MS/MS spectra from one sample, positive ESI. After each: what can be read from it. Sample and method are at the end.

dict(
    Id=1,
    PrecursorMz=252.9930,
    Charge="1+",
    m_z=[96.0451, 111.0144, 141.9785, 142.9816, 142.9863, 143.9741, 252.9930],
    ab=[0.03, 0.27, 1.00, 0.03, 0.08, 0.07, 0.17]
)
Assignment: Tentatively 2-(pyridin-2-yltrisulfanyl)pyridine, c1ccc(SSSc2ccccn2)nc1 (C10H8N2S3, [M+H]+). Class: Pyridines and derivatives. Observed at 9.4 min.
Possible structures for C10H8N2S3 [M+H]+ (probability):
  2-(pyridin-2-yltrisulfanyl)pyridine, c1ccc(SSSc2ccccn2)nc1 52%
  3-(pyridin-3-yltrisulfanyl)pyridine, c1cncc(SSSc2cccnc2)c1 4%
  4-(pyridin-4-yltrisulfanyl)pyridine, c1cc(SSSc2ccncc2)ccn1 3%
  not listed 41%
Peak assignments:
  111.0144 = C5H5NS+•
  141.9785 = C5H4NS2+
  252.9930 = C10H9N2S3+ precursor

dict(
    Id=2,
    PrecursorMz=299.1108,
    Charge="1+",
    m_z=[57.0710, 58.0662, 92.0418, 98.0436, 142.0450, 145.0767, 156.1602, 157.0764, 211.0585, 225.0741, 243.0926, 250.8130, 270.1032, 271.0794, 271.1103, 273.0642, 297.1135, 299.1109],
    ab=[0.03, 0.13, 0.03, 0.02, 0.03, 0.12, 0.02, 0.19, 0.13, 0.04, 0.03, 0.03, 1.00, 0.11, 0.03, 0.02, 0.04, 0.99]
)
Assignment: Ion formula C12H20NaO7+; adduct and structure open. Observed at 9.5 min.

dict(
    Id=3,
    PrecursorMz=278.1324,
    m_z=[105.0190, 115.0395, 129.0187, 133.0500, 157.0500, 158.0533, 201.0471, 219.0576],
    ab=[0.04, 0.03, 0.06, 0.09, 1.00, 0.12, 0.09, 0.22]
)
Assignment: Likely Triethyl citrate, CCOC(=O)CC(O)(CC(=O)OCC)C(=O)OCC (C12H20O7, [M+H]+). The selected precursor is its M+1 isotope peak. Observed at 9.5 min.

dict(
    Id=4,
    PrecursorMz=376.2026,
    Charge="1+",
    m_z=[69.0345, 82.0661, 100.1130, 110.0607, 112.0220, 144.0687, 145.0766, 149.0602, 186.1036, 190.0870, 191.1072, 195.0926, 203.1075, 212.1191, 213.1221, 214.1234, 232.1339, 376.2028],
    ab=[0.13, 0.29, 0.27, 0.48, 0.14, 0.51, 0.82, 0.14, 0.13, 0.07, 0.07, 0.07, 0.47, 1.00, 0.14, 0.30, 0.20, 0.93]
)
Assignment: Formula candidates: C15H30N5O4S+ 0.71; C23H26N3O2+ 0.13. The first would be C15H29N5O4S as [M+H]+. Under C15H30N5O4S+: assigned ions: 191.1072 C12H15O2+, 190.0870 C11H12NO2+, 186.1036 C11H12N3+, 149.0602 C9H9O2+, 145.0766 C9H9N2+, 112.0220 C5H6NS+, 110.0607 C6H8NO+, 100.1130 C6H14N+, 82.0661 C5H8N+, 69.0345 C4H5O+. Observed at 9.5 min.

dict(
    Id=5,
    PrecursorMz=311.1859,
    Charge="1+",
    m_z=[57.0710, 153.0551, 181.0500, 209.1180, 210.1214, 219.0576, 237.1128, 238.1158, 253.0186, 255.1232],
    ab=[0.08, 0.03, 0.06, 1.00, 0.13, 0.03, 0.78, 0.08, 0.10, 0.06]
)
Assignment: Likely formula C17H26O5 ([M+H]+, ion C17H27O5+). Observed at 9.4 min.
Peak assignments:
  57.0710 = C4H9+
  181.0500 = C9H9O4+
  209.1180 = C12H17O3+
  237.1128 = C13H17O4+ (loss of C4H10O)
  255.1232 = C13H19O5+ (loss of C4H8)

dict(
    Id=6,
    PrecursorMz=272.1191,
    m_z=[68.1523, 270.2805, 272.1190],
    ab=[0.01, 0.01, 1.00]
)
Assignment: Best ion formula, uncertain: C18H14N3+. This scan alone may not settle the call. Observed at 9.3 min.

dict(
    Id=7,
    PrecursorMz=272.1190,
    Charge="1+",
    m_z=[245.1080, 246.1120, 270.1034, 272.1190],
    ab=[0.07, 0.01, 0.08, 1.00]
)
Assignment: Likely formula C18H13N3 ([M+H]+, ion C18H14N3+). Observed at 9.5 min.

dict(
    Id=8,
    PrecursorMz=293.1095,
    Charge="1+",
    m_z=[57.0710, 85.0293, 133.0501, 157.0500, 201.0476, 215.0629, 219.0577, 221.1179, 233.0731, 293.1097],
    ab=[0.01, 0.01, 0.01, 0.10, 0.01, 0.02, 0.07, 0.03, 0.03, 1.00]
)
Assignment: Precursor loses C6H6 to 215.0629. Low-mass fragments fit 157.0500 C7H9O4+, 133.0501 C5H9O4+. Observed at 9.4 min.

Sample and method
Source: Homo sapiens
Instrument: Q Exactive
This injection: time: 0.16 h; treatment: Butyrate; material: cultured cells
Data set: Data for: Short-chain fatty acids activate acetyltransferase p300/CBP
